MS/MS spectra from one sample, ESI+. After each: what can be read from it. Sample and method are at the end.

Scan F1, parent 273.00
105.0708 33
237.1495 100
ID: Reads as inorganic or metal-containing ion. This scan alone may not settle the call. RT = 9.7 min

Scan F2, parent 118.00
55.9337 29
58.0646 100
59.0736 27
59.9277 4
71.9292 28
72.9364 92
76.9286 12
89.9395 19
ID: Reads as inorganic or metal-containing ion. RT = 9.7 min

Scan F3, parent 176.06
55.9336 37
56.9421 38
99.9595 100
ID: Reads as inorganic or metal-containing ion. This scan alone may not settle the call. RT = 9.7 min

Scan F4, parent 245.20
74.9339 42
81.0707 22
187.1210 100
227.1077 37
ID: Reads as inorganic or metal-containing ion. This scan alone may not settle the call. RT = 9.7 min

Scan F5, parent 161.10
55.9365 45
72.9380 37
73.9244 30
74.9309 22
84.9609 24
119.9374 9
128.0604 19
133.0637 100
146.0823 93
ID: Reads as inorganic or metal-containing ion. This scan alone may not settle the call. RT = 9.7 min

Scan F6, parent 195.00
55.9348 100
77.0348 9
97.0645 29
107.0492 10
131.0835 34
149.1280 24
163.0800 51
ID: No confident formula. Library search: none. RT = 9.7 min

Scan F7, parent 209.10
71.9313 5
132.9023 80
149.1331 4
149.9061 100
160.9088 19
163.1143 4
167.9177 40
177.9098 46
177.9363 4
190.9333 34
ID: Reads as inorganic or metal-containing ion. RT = 9.7 min

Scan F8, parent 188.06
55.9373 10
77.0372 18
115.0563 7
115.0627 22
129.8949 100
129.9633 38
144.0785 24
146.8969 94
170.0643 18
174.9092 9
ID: Reads as inorganic or metal-containing ion. This scan alone may not settle the call. RT = 9.7 min

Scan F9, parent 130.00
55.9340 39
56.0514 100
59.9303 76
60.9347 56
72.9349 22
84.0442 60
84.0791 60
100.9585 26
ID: Reads as inorganic or metal-containing ion. This scan alone may not settle the call. RT = 9.7 min

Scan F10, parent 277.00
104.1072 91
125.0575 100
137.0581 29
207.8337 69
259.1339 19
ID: Reads as inorganic or metal-containing ion. This scan alone may not settle the call. RT = 9.7 min

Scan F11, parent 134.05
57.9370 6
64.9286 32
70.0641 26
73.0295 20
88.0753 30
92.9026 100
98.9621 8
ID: Reads as inorganic or metal-containing ion. This scan alone may not settle the call. RT = 9.7 min

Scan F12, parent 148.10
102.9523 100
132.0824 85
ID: Reads as inorganic or metal-containing ion. This scan alone may not settle the call. RT = 9.7 min

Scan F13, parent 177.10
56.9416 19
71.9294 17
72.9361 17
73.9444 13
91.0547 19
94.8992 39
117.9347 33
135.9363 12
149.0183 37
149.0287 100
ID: Reads as inorganic or metal-containing ion. This scan alone may not settle the call. RT = 9.7 min

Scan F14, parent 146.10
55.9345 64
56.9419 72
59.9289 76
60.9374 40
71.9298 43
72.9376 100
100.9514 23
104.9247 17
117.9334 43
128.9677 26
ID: Reads as inorganic or metal-containing ion. RT = 9.7 min

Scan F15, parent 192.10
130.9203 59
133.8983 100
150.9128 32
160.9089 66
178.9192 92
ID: Reads as inorganic or metal-containing ion. This scan alone may not settle the call. RT = 9.7 min

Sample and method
Organism or sample type: Mus musculus
MS platform: ABI Sciex 5600 TripleTOF
Study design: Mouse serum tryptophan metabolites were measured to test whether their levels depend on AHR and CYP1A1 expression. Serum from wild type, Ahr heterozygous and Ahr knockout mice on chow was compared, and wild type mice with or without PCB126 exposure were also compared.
Treatment: none (chow diet)
Genotype: Ahr heterozygous (Ahr+/-)
Material: serum
Sample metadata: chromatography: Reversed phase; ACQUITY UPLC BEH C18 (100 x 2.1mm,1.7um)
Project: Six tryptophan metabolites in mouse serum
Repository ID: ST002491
